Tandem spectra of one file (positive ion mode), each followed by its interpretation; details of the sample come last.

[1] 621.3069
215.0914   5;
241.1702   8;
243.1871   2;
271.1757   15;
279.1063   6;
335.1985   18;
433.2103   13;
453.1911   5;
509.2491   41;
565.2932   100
Ion formula C33H51O7P2+; adduct and structure open. This scan alone may not settle the call. Eluted at 39.1 min.

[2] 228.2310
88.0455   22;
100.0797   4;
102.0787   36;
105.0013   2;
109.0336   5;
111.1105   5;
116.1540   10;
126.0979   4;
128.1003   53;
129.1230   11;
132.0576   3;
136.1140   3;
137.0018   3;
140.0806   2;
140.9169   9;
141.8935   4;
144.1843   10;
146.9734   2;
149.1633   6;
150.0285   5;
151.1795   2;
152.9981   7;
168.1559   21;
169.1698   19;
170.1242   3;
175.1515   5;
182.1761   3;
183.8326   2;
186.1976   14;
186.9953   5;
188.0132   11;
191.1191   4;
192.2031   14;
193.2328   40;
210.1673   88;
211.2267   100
Best ion formula, uncertain: C14H30NO+. This scan alone may not settle the call. Some main peaks are unassigned, so the spectrum may be mixed. Eluted at 39.0 min.

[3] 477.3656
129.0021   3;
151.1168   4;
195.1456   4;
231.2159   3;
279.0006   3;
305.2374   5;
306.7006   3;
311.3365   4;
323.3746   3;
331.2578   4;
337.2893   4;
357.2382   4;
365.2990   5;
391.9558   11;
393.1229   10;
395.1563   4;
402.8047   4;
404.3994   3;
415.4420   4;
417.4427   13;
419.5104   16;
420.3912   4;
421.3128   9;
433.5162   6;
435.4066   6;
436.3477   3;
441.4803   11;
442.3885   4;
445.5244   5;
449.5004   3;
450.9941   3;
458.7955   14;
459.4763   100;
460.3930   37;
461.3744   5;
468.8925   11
Best ion formula, uncertain: C28H49N2O4+. This scan alone may not settle the call. Eluted at 39.1 min.

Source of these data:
Source: Homo sapiens
Acquired on: LTQ Orbitrap Velos
Preparation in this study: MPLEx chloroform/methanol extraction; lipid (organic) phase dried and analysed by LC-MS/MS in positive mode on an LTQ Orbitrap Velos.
Sample metadata: time: 18 hours; method: lipidomics, positive mode; treatment: MERS-CoV delta35 mutant infection; material: Calu-3 2B4 cells
Study: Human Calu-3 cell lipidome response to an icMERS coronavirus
